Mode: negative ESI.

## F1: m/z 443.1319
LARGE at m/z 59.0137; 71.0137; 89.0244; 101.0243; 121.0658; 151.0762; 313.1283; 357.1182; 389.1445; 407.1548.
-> Losses from the precursor: HCl to 407.1548. Small ions: 121.0658 C8H9O-, 101.0243 C4H5O3-, 89.0244 C3H5O3-, 71.0137 C3H3O2-, 59.0137 C2H3O2-. CE 27.5.

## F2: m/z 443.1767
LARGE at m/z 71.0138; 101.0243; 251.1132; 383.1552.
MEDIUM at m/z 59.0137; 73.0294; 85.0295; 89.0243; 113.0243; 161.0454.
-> Likely formula C15H28O11 ([M+CH3COO]-, ion C17H31O13-). (p = 0.79). CE 27.5.
Peak formulas, by exact mass: 161.0454 C6H9O5-; 113.0243 C5H5O3-; 101.0243 C4H5O3-; 89.0243 C3H5O3-; 85.0295 C4H5O2-; 73.0294 C3H5O2-; 71.0138 C3H3O2-; 59.0137 C2H3O2-

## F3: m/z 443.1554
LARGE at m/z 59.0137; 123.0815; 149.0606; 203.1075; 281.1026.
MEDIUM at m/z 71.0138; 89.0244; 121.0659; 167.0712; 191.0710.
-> Ion formula probably C20H27O11-. (p = 0.83). CE 27.5.
Peak formulas, by exact mass: 203.1075 C13H15O2-; 191.0710 C11H11O3-; 167.0712 C9H11O3-; 149.0606 C9H9O2-; 123.0815 C8H11O-; 121.0659 C8H9O-; 89.0244 C3H5O3-; 71.0138 C3H3O2-; 59.0137 C2H3O2-

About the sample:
Species named by the depositors: Osmanthus fragrans
MS platform: Q Exactive
Project: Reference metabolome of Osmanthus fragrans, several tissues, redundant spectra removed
